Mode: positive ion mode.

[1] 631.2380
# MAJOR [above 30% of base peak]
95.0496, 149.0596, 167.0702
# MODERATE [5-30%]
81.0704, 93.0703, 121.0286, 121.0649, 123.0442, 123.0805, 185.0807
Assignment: Tentative composition C32H39O13+. CE 27.5.
Peak formulas, by exact mass: m/z 81.0704 C6H9+; m/z 93.0703 C7H9+; m/z 95.0496 C6H7O+; m/z 121.0286 C7H5O2+; m/z 121.0649 C8H9O+; m/z 123.0442 C7H7O2+; m/z 123.0805 C8H11O+; m/z 149.0596 C9H9O2+; m/z 167.0702 C9H11O3+; m/z 185.0807 C9H13O4+

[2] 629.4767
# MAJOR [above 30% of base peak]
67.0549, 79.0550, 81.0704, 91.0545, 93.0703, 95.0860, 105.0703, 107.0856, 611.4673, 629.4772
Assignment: Neutral losses: H2O to 611.4673. Low-mass fragments fit 107.0856 C8H11+, 105.0703 C8H9+, 95.0860 C7H11+, 93.0703 C7H9+, 91.0545 C7H7+, 81.0704 C6H9+. Commonly read as 91.0545 (benzyl or tropylium), though other structures fit. CE 27.5.

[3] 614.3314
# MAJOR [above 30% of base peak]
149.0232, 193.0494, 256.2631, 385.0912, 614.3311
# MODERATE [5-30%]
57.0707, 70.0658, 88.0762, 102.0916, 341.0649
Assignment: Tentative formulas, best first: C34H48NO9+ (79% of fragment height). Assuming C34H48NO9+: main product ions: 385.0912 C20H17O8+, 341.0649 C18H13O7+, 256.2631 C16H34NO+, 193.0494 C10H9O4+, 149.0232 C8H5O3+, 57.0707 C4H9+. CE 27.5.

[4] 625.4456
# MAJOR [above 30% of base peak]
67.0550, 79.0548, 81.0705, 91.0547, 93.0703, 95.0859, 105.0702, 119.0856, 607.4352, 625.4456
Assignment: Tentative composition C39H61O6+. CE 27.5.
Peak formulas, by exact mass: m/z 67.0550 C5H7+; m/z 79.0548 C6H7+; m/z 81.0705 C6H9+; m/z 91.0547 C7H7+; m/z 93.0703 C7H9+; m/z 95.0859 C7H11+; m/z 105.0702 C8H9+; m/z 119.0856 C9H11+; m/z 607.4352 C39H59O5+ (H2O lost); m/z 625.4456 precursor

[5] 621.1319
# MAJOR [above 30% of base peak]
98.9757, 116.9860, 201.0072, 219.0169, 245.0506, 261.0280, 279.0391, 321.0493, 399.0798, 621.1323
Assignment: Unknown. CE 27.5.

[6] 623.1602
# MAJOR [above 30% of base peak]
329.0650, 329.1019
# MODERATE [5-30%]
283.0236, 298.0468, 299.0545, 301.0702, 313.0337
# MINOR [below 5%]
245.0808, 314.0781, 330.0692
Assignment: [M+H]+ of C28H30O16; a weak lead is COc1cc(-c2coc3cc(O)c(OC4OC(COC5OCC(O)C(O)C5O)C(O)C(O)C4O)cc3c2=O)cc2c1OCO2 or something close to it. CE 27.5.
Candidates for C28H30O16 [M+H]+, with the chance of each: 0.33 COc1cc(-c2coc3cc(O)c(OC4OC(COC5OCC(O)C(O)C5O)C(O)C(O)C4O)cc3c2=O)cc2c1OCO2; 0.04 COc1cc2c(=O)c(-c3cc4c(cc3O)OCO4)coc2cc1OC1OC(COC2OCC(O)(CO)C2O)C(O)C(O)C1O (in silico); 0.63 none of these
Peak formulas, by exact mass: m/z 298.0468 C16H10O6+•; m/z 299.0545 C16H11O6+; m/z 301.0702 C16H13O6+; m/z 313.0337 C16H9O7+; m/z 329.0650 C17H13O7+; m/z 329.1019 C18H17O6+

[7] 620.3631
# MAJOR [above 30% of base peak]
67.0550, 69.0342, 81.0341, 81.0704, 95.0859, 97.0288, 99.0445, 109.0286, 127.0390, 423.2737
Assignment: [M+NH4]+ of C30H50O12; a weak lead is CCC=CCC=CCC=CCCCCCCCC(=O)OCC1OC(CO)(OC2OC(CO)C(O)C(O)C2O)C(O)C1O or something close to it. CE 27.5.
Candidates for C30H50O12 [M+NH4]+, with the chance of each: 0.08 CCC=CCC=CCC=CCCCCCCCC(=O)OCC1OC(CO)(OC2OC(CO)C(O)C(O)C2O)C(O)C1O; 0.07 CCC=CCC=CCC=CCCCCCCCC(=O)OCC1OC(OC2(CO)OC(CO)C(O)C2O)C(O)C(O)C1O; 0.07 CCC=CCC=CCC=CCCCCCCCC(=O)OCC1(OC2OC(CO)C(O)C(O)C2O)OC(CO)C(O)C1O; 0.78 none of these
Peak formulas, by exact mass: m/z 67.0550 C5H7+; m/z 69.0342 C4H5O+; m/z 81.0341 C5H5O+; m/z 81.0704 C6H9+; m/z 95.0859 C7H11+; m/z 97.0288 C5H5O2+; m/z 99.0445 C5H7O2+; m/z 109.0286 C6H5O2+; m/z 127.0390 C6H7O3+; m/z 423.2737 C24H39O6+

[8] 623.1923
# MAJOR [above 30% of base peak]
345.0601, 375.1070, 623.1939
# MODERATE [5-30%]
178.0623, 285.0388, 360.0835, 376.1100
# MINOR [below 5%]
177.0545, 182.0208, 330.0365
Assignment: Tentative formulas, best first: C36H31O10+ (97% of fragment height). CE 27.5.

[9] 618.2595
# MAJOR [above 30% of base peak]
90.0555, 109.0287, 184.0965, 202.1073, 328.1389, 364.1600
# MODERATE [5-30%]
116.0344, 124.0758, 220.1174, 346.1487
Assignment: Tentative composition C24H44NO17+. CE 27.5.
Peak formulas, by exact mass: m/z 90.0555 C3H8NO2+; m/z 109.0287 C6H5O2+; m/z 116.0344 C4H6NO3+; m/z 124.0758 C7H10NO+; m/z 184.0965 C9H14NO3+; m/z 202.1073 C9H16NO4+; m/z 220.1174 C9H18NO5+; m/z 328.1389 C15H22NO7+; m/z 346.1487 C15H24NO8+; m/z 364.1600 C15H26NO9+

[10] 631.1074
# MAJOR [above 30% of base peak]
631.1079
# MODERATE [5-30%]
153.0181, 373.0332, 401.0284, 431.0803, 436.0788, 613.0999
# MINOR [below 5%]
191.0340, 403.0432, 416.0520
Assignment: Unknown. CE 27.5.

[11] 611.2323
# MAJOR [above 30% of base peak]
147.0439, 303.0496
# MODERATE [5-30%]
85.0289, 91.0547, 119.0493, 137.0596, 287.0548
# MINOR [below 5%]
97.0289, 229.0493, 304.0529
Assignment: Tentative composition C29H39O14+. CE 27.5.
Peak formulas, by exact mass: m/z 85.0289 C4H5O2+; m/z 91.0547 C7H7+; m/z 97.0289 C5H5O2+; m/z 119.0493 C8H7O+; m/z 137.0596 C8H9O2+; m/z 147.0439 C9H7O2+; m/z 229.0493 C13H9O4+; m/z 287.0548 C15H11O6+; m/z 303.0496 C15H11O7+

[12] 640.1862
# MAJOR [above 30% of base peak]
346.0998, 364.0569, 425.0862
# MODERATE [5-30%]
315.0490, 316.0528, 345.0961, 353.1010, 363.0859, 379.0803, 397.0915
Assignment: Tentative composition C28H34NO16+. Much of the strong signal is not assigned to this ion. CE 27.5.

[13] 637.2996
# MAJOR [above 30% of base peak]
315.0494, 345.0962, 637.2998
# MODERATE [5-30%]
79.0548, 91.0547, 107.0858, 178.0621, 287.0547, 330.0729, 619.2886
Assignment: Tentative formulas, best first: C36H45O10+ (96% of fragment height). The first would be C36H44O10 as [M+H]+. Assuming C36H45O10+: fragments: 619.2886 C36H43O9+, 345.0962 C18H17O7+, 315.0494 C16H11O7+, 287.0547 C15H11O6+, 107.0858 C8H11+, 91.0547 C7H7+, 79.0548 C6H7+. Neutral losses: H2O to 619.2886. CE 27.5.

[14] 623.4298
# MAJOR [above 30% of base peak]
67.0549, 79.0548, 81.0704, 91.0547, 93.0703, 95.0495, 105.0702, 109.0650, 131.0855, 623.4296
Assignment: Tentative composition C39H59O6+. CE 27.5.
Peak formulas, by exact mass: m/z 67.0549 C5H7+; m/z 79.0548 C6H7+; m/z 81.0704 C6H9+; m/z 91.0547 C7H7+; m/z 93.0703 C7H9+; m/z 95.0495 C6H7O+; m/z 105.0702 C8H9+; m/z 109.0650 C7H9O+; m/z 131.0855 C10H11+; m/z 623.4296 precursor

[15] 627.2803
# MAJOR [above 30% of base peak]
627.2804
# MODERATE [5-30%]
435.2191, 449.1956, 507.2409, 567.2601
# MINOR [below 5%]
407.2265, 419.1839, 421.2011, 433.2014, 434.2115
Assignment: Ion C35H39N4O7+, likely [M+H]+ of C35H38N4O7; structure open. Class: Tetrapyrroles and derivatives. CE 27.5.
Candidates for C35H38N4O7 [M+H]+, with the chance of each: 0.29 CCC1c2cc3[nH]c4c(c3C)C(=O)C(O)(C(=O)OC)c4c3nc(cc4[nH]c(cc(n2)C1C)c(C(C)=O)c4C)C(C)C3CCC(=O)O; 0.03 CC(=O)c1c(C)c2[nH]c1=Cc1[nH]c(c(CCC(=O)O)c1C)C=c1[nH]c(c(CCC(=O)O)c1C)=Cc1[nH]c(c(C)c1CCC(=O)O)C=2 (in silico); 0.68 none of these
Peak formulas, by exact mass: m/z 434.2115 C30H28NO2+; m/z 507.2409 C33H33NO4+•; m/z 567.2601 C33H35N4O5+ (C2H4O2 lost); m/z 627.2804 precursor

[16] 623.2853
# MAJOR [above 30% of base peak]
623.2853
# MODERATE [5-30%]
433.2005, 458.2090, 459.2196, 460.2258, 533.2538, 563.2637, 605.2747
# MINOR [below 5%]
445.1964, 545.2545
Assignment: Tentative composition C36H39N4O6+. CE 27.5.
Peak formulas, by exact mass: m/z 433.2005 C27H29O5+; m/z 459.2196 C32H29NO2+•; m/z 533.2538 C33H33N4O3+ (C3H6O3 lost); m/z 545.2545 C34H33N4O3+ (C2H6O3 lost); m/z 563.2637 C34H35N4O4+ (C2H4O2 lost); m/z 605.2747 C36H37N4O5+ (H2O lost); m/z 623.2853 precursor

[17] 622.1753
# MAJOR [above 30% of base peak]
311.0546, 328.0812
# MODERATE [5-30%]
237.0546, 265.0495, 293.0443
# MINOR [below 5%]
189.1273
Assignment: Tentative composition C28H32NO15+. CE 27.5.
Peak formulas, by exact mass: m/z 237.0546 C15H9O3+; m/z 265.0495 C16H9O4+; m/z 293.0443 C17H9O5+; m/z 311.0546 C17H11O6+; m/z 328.0812 C17H14NO6+

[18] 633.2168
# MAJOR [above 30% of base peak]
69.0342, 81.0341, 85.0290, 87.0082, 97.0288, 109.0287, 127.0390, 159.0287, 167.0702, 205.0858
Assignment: Tentative composition C31H37O14+. CE 27.5.
Peak formulas, by exact mass: m/z 69.0342 C4H5O+; m/z 81.0341 C5H5O+; m/z 85.0290 C4H5O2+; m/z 87.0082 C3H3O3+; m/z 97.0288 C5H5O2+; m/z 109.0287 C6H5O2+; m/z 127.0390 C6H7O3+; m/z 159.0287 C6H7O5+; m/z 167.0702 C9H11O3+; m/z 205.0858 C12H13O3+

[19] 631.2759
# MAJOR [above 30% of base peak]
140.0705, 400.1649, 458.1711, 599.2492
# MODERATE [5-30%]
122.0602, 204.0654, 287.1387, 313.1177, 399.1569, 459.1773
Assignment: [M+H]+ of C34H38N4O8; a weak lead is C=CC1=C(C)C(=Cc2[nH]c(C3c4[nH]c(CC5NC(=O)C(C)=C5CCO)c(C)c4C(=O)C3C(=O)OC)c(CCC(=O)O)c2C)NC1=O or something close to it. Class: Tetrapyrroles and derivatives. CE 27.5.
Candidates for C34H38N4O8 [M+H]+, with the chance of each: 0.38 C=CC1=C(C)C(=Cc2[nH]c(C3c4[nH]c(CC5NC(=O)C(C)=C5CCO)c(C)c4C(=O)C3C(=O)OC)c(CCC(=O)O)c2C)NC1=O; 0.06 C=CC1=C(C)C(c2[nH]c(C3c4[nH]c(Cc5[nH]c(C=O)c(C)c5CCO)c(C)c4C(=O)C3C(=O)OC)c(CCC(=O)O)c2C)NC1=O; 0.56 none of these
Peak formulas, by exact mass: m/z 122.0602 C7H8NO+; m/z 140.0705 C7H10NO2+; m/z 204.0654 C11H10NO3+; m/z 287.1387 C16H19N2O3+; m/z 313.1177 C17H17N2O4+; m/z 399.1569 C24H21N3O3+•; m/z 400.1649 C24H22N3O3+; m/z 458.1711 C26H24N3O5+; m/z 459.1773 C23H27N2O8+; m/z 599.2492 C33H35N4O7+ (CH4O lost)

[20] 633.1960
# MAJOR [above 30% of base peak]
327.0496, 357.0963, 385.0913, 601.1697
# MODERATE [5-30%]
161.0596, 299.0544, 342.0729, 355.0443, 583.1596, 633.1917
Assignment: Ion C34H33O12+, likely [M+H]+ of C34H32O12; structure open. CE 27.5.
Peak formulas, by exact mass: m/z 161.0596 C10H9O2+; m/z 299.0544 C16H11O6+; m/z 327.0496 C17H11O7+; m/z 342.0729 C18H14O7+•; m/z 355.0443 C18H11O8+; m/z 357.0963 C19H17O7+; m/z 385.0913 C20H17O8+; m/z 583.1596 C33H27O10+ (CH6O2 lost); m/z 601.1697 C33H29O11+ (CH4O lost); m/z 633.1917 precursor

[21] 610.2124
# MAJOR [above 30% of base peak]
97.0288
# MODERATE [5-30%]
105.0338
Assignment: Tentative formulas, best first: C28H36NO14+ (84% of fragment height). Assuming C28H36NO14+: main product ions: 105.0338 C7H5O+, 97.0288 C5H5O2+. CE 27.5.

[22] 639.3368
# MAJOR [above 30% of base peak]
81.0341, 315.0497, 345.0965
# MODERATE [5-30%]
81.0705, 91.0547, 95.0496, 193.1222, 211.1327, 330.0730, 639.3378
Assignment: Tentative composition C33H51O12+. CE 27.5.
Peak formulas, by exact mass: m/z 81.0341 C5H5O+; m/z 81.0705 C6H9+; m/z 91.0547 C7H7+; m/z 95.0496 C6H7O+; m/z 193.1222 C12H17O2+; m/z 211.1327 C12H19O3+; m/z 315.0497 C16H11O7+; m/z 330.0730 C17H14O7+•; m/z 345.0965 C18H17O7+; m/z 639.3378 precursor

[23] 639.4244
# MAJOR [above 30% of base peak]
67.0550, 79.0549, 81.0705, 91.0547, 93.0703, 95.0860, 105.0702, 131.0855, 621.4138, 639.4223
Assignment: Neutral losses: H2O to 621.4138. Low-mass fragments fit 131.0855 C10H11+, 105.0702 C8H9+, 95.0860 C7H11+, 93.0703 C7H9+, 91.0547 C7H7+. Commonly read as 91.0547 (benzyl or tropylium), though other structures fit. CE 27.5.

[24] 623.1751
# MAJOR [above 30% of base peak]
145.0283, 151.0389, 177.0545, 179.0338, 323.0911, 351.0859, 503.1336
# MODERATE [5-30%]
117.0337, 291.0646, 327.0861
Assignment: Ion C32H31O13+, likely [M+H]+ of C32H30O13; structure open. CE 27.5.
Peak formulas, by exact mass: m/z 117.0337 C8H5O+; m/z 145.0283 C9H5O2+; m/z 151.0389 C8H7O3+; m/z 177.0545 C10H9O3+; m/z 179.0338 C9H7O4+; m/z 291.0646 C18H11O4+; m/z 323.0911 C19H15O5+; m/z 327.0861 C18H15O6+; m/z 351.0859 C20H15O6+; m/z 503.1336 C28H23O9+

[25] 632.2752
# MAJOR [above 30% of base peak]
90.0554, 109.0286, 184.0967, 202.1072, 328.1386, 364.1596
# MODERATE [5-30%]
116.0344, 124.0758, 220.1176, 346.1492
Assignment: Tentative composition C25H46NO17+. CE 27.5.
Peak formulas, by exact mass: m/z 109.0286 C6H5O2+; m/z 184.0967 C9H14NO3+; m/z 202.1072 C9H16NO4+; m/z 220.1176 C9H18NO5+; m/z 328.1386 C15H22NO7+; m/z 346.1492 C15H24NO8+; m/z 364.1596 C15H26NO9+

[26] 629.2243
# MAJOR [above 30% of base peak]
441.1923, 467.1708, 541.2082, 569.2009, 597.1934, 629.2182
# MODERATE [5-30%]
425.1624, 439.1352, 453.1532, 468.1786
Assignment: Neutral losses: C6H10O5 to 467.1708. CE 27.5.

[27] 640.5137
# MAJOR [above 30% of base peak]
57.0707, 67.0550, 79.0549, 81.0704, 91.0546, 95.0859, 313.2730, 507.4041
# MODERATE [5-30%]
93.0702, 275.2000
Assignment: Ion C37H70NO7+, likely [M+NH4]+ of C37H66O7; structure open. CE 27.5.
Peak formulas, by exact mass: m/z 57.0707 C4H9+; m/z 67.0550 C5H7+; m/z 79.0549 C6H7+; m/z 81.0704 C6H9+; m/z 91.0546 C7H7+; m/z 93.0702 C7H9+; m/z 95.0859 C7H11+; m/z 275.2000 C18H27O2+; m/z 313.2730 C19H37O3+; m/z 507.4041 C31H55O5+

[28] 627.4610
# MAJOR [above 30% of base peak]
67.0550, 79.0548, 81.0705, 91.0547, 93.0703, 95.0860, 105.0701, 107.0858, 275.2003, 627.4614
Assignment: Tentative composition C39H63O6+. CE 27.5.
Peak formulas, by exact mass: m/z 67.0550 C5H7+; m/z 79.0548 C6H7+; m/z 81.0705 C6H9+; m/z 91.0547 C7H7+; m/z 93.0703 C7H9+; m/z 95.0860 C7H11+; m/z 105.0701 C8H9+; m/z 107.0858 C8H11+; m/z 275.2003 C18H27O2+; m/z 627.4614 precursor

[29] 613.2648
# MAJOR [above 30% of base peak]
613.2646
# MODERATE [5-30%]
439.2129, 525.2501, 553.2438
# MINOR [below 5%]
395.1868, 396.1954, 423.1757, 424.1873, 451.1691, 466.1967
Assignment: Tentative formulas, best first: C34H37N4O7+ (100% of fragment height). Neutral losses: C2H4O2 to 553.2438. CE 27.5.

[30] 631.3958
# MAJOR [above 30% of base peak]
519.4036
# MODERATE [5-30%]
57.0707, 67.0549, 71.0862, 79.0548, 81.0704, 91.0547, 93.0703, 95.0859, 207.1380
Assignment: Tentative formulas, best first: C33H60O9P+ (76% of fragment height). Low-mass fragments fit 95.0859 C7H11+, 93.0703 C7H9+, 91.0547 C7H7+, 81.0704 C6H9+, 79.0548 C6H7+. Commonly read as 91.0547 (benzyl or tropylium), though other structures fit. CE 27.5.

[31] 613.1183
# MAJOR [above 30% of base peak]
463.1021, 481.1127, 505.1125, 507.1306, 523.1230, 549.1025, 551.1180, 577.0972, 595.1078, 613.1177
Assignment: Tentative composition C29H25O15+. CE 27.5.
Peak formulas, by exact mass: m/z 463.1021 C25H19O9+; m/z 481.1127 C25H21O10+; m/z 505.1125 C27H21O10+; m/z 523.1230 C27H23O11+ (C2H2O4 lost); m/z 549.1025 C28H21O12+ (CH2O2 + H2O lost); m/z 551.1180 C28H23O12+ (CH2O3 lost); m/z 577.0972 C29H21O13+ (2 H2O lost); m/z 595.1078 C29H23O14+ (H2O lost); m/z 613.1177 precursor

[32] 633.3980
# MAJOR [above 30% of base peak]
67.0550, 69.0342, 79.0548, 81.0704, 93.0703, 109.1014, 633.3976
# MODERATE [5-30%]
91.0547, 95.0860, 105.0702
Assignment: Low-mass fragments fit 109.1014 C8H13+, 105.0702 C8H9+, 95.0860 C7H11+, 93.0703 C7H9+, 91.0547 C7H7+, 81.0704 C6H9+. Commonly read as 91.0547 (benzyl or tropylium), though other structures fit. CE 27.5.

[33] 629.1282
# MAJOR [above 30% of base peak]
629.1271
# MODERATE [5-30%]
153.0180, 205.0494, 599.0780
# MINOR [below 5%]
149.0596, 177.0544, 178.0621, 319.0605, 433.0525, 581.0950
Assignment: Unknown. CE 27.5.

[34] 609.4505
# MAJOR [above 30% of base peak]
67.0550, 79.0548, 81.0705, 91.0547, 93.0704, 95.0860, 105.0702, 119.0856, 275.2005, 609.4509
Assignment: Tentative composition C39H61O5+. CE 27.5.
Peak formulas, by exact mass: m/z 67.0550 C5H7+; m/z 79.0548 C6H7+; m/z 81.0705 C6H9+; m/z 91.0547 C7H7+; m/z 93.0704 C7H9+; m/z 95.0860 C7H11+; m/z 105.0702 C8H9+; m/z 119.0856 C9H11+; m/z 275.2005 C18H27O2+; m/z 609.4509 precursor
